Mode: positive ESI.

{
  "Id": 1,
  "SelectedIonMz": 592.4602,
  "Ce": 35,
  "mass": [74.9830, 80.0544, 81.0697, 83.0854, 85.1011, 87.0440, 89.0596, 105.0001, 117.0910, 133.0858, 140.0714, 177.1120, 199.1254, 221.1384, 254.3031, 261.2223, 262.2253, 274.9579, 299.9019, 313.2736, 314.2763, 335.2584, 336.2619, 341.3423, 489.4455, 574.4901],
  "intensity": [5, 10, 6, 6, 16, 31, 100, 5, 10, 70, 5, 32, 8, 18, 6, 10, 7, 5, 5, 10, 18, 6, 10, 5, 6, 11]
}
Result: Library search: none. No confident formula. By mass alone: 117.0910 C6H13O2+, 89.0596 C4H9O2+, 87.0440 C4H7O2+, 85.1011 C6H13+, 83.0854 C6H11+, 81.0697 C6H9+. The spectrum may be mixed. Retention time: 341 s.

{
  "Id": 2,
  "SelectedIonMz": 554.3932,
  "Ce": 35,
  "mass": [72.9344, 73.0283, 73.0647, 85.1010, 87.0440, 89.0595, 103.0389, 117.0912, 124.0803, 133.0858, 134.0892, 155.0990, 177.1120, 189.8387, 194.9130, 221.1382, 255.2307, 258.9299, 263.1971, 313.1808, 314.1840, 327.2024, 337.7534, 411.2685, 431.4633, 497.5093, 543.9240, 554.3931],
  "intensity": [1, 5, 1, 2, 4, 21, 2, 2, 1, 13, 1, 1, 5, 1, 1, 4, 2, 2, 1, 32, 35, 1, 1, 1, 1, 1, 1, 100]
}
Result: Best ion formula, uncertain: C30H58NaO5S+. What was isolated is the M+1 isotope of that ion. Retention time: 343 s.

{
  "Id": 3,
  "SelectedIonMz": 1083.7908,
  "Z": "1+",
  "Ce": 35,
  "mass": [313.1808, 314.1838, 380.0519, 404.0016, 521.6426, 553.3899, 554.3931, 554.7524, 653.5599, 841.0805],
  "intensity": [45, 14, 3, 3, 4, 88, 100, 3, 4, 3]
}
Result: The ion is C60H116NaO10S2+. Another ion of the same compound would help confirm this. Some main peaks are unassigned, so the spectrum may be mixed. Retention time: 343 s.

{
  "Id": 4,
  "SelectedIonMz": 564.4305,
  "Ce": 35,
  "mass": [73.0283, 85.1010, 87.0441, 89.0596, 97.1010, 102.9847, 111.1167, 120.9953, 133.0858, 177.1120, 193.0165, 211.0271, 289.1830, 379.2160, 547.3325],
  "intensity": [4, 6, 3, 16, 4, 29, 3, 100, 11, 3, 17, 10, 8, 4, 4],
  "ion": ["", "C6H13+", "", "", "C7H13+", "C3H3O2S+", "", "C3H5O3S+", "", "", "C6H9O5S+", "C6H11O6S+", "C15H29O3S+", "", ""]
}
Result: Tentatively Propanoic acid, 3,3'-sulfonylbis-, didodecyl ester, CCCCCCCCCCCCOC(=O)CCS(=O)(=O)CCC(=O)OCCCCCCCCCCCC or a related isomer (C30H58O6S, [M+NH4]+). Likely class: Carboxylic acids and derivatives. Retention time: 344 s.
Ranked candidates for C30H58O6S [M+NH4]+: Propanoic acid, 3,3'-sulfonylbis-, didodecyl ester, CCCCCCCCCCCCOC(=O)CCS(=O)(=O)CCC(=O)OCCCCCCCCCCCC 0.68 | something else 0.32

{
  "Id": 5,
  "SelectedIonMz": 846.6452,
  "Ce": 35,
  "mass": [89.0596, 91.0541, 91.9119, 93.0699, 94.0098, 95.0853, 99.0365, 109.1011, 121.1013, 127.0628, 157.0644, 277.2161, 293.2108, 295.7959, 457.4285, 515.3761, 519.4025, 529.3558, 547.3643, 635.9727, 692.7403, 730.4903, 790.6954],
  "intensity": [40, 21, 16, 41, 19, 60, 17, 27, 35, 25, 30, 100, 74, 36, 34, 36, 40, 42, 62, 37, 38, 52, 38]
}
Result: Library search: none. No confident formula. By mass alone: 109.1011 C8H13+, 95.0853 C7H11+, 93.0699 C7H9+, 91.0541 C7H7+, 89.0596 C4H9O2+. Retention time: 344 s.

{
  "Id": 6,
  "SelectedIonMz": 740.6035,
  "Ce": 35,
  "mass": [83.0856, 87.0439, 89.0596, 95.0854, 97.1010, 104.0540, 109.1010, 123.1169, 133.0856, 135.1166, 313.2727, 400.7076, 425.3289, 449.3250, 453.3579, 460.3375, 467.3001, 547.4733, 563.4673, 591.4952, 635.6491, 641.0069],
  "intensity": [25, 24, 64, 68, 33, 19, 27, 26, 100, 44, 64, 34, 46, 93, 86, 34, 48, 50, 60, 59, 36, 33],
  "ion": ["C6H11+", "C4H7O2+", "", "C7H11+", "C7H13+", "", "C8H13+", "C9H15+", "", "C10H15+", "C19H37O3+", "", "", "", "C27H49O5+", "", "", "C35H63O4+ (C8H19NO4 lost)", "C35H63O5+ (C8H19NO3 lost)", "C37H67O5+ (C6H15NO3 lost)", "", ""]
}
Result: Best ion formula, uncertain: C43H82NO8+. The spectrum may be mixed. Retention time: 345 s.
Ranked candidates: CCCCCCCCC=CCCCCCCCC(=O)OCC1OC(OC)C(OC(=O)CCCCCCCC=CCCCCCCCC)C(O)C1O as [M+NH4]+ 0.04 | CCCCCCCCCCCCCCCCCC(=O)OCC(COC(=O)CC(N)C(=O)O)OC(=O)CCCCCCCCCCCCCCCCC as [M+H]+ 0.04 | 2,3-diacetyloxypropyl 18-octadec-12-enoyloxyoctadecanoate, CCCCCC=CCCCCCCCCCCC(=O)OCCCCCCCCCCCCCCCCCC(=O)OCC(COC(C)=O)OC(C)=O as [M+NH4]+ 0.03 | something else 0.89

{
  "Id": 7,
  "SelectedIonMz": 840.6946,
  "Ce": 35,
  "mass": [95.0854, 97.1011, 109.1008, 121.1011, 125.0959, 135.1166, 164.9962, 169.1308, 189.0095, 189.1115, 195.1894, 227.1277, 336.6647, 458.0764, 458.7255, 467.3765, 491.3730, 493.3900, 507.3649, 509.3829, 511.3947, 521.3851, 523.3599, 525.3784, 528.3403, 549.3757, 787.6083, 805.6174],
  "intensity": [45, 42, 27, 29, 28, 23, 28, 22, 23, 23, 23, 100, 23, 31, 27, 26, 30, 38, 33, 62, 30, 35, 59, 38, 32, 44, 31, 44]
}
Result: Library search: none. No confident formula. By mass alone: 135.1166 C10H15+, 109.1008 C8H13+, 97.1011 C7H13+, 95.0854 C7H11+. The spectrum may be mixed. Retention time: 346 s.

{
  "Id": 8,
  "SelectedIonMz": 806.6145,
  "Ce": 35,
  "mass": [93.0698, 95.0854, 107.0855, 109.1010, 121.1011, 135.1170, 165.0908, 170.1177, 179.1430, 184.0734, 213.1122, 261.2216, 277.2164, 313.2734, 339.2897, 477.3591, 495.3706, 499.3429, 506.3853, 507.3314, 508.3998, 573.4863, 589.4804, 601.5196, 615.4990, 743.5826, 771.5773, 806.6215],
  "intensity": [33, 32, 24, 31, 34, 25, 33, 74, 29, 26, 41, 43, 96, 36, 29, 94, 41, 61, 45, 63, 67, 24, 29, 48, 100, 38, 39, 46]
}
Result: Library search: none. No confident formula. Precursor loses H2O + NH3 to 771.5773. By mass alone: 170.1177 C9H16NO2+, 135.1170 C10H15+, 109.1010 C8H13+, 107.0855 C8H11+, 95.0854 C7H11+, 93.0698 C7H9+. The spectrum may be mixed. Retention time: 347 s.

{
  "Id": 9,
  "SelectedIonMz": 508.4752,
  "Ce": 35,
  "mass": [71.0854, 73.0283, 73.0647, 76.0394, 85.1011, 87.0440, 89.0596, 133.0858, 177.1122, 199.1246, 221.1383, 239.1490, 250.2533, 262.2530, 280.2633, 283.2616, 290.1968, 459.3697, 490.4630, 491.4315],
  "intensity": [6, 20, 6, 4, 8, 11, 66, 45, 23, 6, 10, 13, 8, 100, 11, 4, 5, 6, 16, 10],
  "ion": ["C5H11+", "C3H5O2+", "C4H9O+", "C2H6NO2+", "C6H13+", "C4H7O2+", "", "", "", "", "", "", "C17H32N+", "C18H32N+", "C18H34NO+", "C18H35O2+", "", "", "C32H60NO2+ (H2O lost)", ""]
}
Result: Probably Cer 32:2;O2, C32H61NO3, as [M+H]+. Retention time: 347 s.

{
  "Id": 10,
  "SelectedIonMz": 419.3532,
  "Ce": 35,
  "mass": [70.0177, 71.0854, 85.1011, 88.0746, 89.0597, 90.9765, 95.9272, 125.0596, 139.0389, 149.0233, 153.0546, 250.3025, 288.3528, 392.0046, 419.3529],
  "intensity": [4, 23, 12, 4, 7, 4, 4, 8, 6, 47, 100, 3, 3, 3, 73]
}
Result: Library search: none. No confident formula. By mass alone: 153.0546 C8H9O3+, 139.0389 C7H7O3+, 125.0596 C7H9O2+, 89.0597 C4H9O2+, 85.1011 C6H13+, 71.0854 C5H11+. Retention time: 348 s.

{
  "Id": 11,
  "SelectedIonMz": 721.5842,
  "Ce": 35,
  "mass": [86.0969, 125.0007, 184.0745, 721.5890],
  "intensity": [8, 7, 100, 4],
  "ion": ["C5H12N+", "", "C12H10NO+", "C39H82N2O7P+ precursor"]
}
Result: C39H82N2O7P+; most likely C39H81N2O7P as [M+H]+. No structure assigned. This scan alone may not settle the call. Retention time: 349 s.

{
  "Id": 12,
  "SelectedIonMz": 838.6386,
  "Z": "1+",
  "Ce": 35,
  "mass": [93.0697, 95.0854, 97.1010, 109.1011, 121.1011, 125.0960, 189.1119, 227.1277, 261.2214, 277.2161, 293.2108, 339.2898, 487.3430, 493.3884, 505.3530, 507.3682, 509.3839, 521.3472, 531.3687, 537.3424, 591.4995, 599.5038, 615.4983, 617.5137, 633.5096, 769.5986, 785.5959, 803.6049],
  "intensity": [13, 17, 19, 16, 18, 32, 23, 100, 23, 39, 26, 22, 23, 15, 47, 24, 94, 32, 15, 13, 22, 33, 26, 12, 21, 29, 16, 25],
  "ion": ["C7H9+", "C7H11+", "C7H13+", "C8H13+", "", "C8H13O+", "C9H17O4+", "C12H19O4+", "C18H29O+", "C18H29O2+", "C18H29O3+", "C21H39O3+", "", "C30H53O5+", "C30H49O6+", "C30H51O6+", "C30H53O6+", "C30H49O7+", "", "C30H49O8+", "C37H67O5+", "C39H67O4+", "C39H67O5+", "C39H69O5+", "C39H69O6+", "", "C48H81O8+ (2 H2O + NH3 lost)", "C48H83O9+ (H2O + NH3 lost)"]
}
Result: Best ion formula, uncertain: C48H88NO10+. Retention time: 350 s.

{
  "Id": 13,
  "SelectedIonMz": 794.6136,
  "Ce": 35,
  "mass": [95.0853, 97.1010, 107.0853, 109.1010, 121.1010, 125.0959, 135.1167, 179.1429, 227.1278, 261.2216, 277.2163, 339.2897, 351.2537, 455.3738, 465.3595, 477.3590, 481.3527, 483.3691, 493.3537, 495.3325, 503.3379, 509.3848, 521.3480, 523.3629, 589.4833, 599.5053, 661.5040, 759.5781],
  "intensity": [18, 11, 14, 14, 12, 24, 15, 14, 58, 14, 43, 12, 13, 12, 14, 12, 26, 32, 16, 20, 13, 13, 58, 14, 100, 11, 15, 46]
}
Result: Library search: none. No confident formula. Precursor loses H2O + NH3 to 759.5781. By mass alone: 135.1167 C10H15+, 109.1010 C8H13+, 107.0853 C8H11+, 97.1010 C7H13+, 95.0853 C7H11+. Retention time: 351 s.

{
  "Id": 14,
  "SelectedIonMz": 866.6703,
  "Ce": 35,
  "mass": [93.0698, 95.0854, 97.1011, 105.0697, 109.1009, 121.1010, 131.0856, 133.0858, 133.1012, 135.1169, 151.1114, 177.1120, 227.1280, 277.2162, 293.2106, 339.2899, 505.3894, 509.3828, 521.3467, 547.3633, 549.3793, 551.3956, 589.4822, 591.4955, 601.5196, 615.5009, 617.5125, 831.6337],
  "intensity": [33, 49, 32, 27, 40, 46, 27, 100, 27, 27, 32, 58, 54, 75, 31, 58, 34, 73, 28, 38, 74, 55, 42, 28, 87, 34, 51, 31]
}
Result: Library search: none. No confident formula. Precursor loses H2O + NH3 to 831.6337. By mass alone: 135.1169 C10H15+, 131.0856 C10H11+, 109.1009 C8H13+, 105.0697 C8H9+, 97.1011 C7H13+, 95.0854 C7H11+, 93.0698 C7H9+. Retention time: 351 s.

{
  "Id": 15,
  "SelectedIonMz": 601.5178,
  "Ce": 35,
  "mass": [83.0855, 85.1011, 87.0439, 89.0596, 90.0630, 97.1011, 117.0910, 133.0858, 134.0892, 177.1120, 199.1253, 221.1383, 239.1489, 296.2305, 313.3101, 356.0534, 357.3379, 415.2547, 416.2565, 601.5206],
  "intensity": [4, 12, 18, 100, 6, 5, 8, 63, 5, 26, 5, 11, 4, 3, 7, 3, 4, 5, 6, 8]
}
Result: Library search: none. No confident formula. By mass alone: 117.0910 C6H13O2+, 89.0596 C4H9O2+, 87.0439 C4H7O2+, 85.1011 C6H13+. The spectrum may be mixed. Retention time: 353 s.

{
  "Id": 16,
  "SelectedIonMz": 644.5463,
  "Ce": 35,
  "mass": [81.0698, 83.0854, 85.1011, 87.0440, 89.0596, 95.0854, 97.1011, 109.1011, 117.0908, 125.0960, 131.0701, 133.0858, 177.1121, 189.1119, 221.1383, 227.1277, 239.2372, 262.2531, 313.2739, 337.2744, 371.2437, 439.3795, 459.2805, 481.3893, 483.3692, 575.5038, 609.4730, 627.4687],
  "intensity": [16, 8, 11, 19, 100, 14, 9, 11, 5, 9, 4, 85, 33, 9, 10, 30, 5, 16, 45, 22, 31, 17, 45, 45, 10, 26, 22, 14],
  "ion": ["C6H9+", "C6H11+", "C6H13+", "C4H7O2+", "", "C7H11+", "C7H13+", "C8H13+", "C6H13O2+", "C8H13O+", "C6H11O3+", "", "", "C9H17O4+", "", "C12H19O4+", "C16H31O+", "C18H32N+", "C19H37O3+", "C21H37O3+", "", "C27H51O4+", "", "", "", "", "", ""]
}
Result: Best ion formula, uncertain: C37H74NO7+. The spectrum may be mixed. Retention time: 353 s.

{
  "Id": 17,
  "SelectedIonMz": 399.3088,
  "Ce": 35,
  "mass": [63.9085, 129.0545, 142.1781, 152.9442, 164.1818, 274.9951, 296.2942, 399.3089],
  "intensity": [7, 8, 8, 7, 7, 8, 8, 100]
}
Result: Best ion formula, uncertain: C21H44NaO5+. Another ion of the same compound would help confirm this. Retention time: 354 s.

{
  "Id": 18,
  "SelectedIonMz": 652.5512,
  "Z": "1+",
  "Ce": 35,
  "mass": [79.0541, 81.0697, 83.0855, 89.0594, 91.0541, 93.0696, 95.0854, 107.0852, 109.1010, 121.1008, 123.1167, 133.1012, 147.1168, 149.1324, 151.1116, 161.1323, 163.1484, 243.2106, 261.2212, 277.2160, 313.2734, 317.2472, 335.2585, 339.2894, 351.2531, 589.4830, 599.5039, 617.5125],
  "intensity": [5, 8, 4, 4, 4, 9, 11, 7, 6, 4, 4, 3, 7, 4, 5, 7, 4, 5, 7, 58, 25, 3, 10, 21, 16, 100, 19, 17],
  "ion": ["C6H7+", "C6H9+", "C6H11+", "", "", "C7H9+", "C7H11+", "C8H11+", "C8H13+", "", "C9H15+", "", "C11H15+", "C11H17+", "C10H15O+", "C12H17+", "", "C18H27+", "C18H29O+", "C18H29O2+", "C19H37O3+", "", "C21H35O3+", "C21H39O3+", "C21H35O4+", "C37H65O5+ (C2H9NO lost)", "C39H67O4+ (2 H2O + NH3 lost)", "C39H69O5+ (H2O + NH3 lost)"]
}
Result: C39H74NO6+; most likely C39H70O6 as [M+NH4]+. No structure assigned. Likely class: Glycerolipids. Retention time: 354 s.

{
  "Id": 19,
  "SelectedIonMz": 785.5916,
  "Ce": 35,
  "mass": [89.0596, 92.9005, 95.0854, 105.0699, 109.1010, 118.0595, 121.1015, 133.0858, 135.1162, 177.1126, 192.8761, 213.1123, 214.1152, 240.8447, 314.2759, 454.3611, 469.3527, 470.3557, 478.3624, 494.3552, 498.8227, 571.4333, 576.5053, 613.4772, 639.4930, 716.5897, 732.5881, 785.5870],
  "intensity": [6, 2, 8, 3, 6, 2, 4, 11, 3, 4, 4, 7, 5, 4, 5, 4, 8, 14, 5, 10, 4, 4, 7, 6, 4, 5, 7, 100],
  "ion": ["", "", "C7H11+", "C8H9+", "C8H13+", "", "", "", "C10H15+", "", "", "C11H17O4+", "", "", "", "", "C27H49O6+", "", "", "", "", "", "", "C37H66NaO5+ (C9H16O3 lost)", "C39H68NaO5+ (C7H14O3 lost)", "", "", "C46H82NaO8+ precursor"]
}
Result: Best ion formula, uncertain: C46H82NaO8+. Another ion of the same compound would help confirm this. The spectrum may be mixed. Retention time: 354 s.

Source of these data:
Sample origin: Homo sapiens
Instrument: Obitrap ID-X Tribrid
Clinical group: deceased body donor
Method: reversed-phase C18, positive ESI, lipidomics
Decomposition stage: Fresh
Material: tibial bone
Time: 2-10 days (fresh, pre-placement)
Title: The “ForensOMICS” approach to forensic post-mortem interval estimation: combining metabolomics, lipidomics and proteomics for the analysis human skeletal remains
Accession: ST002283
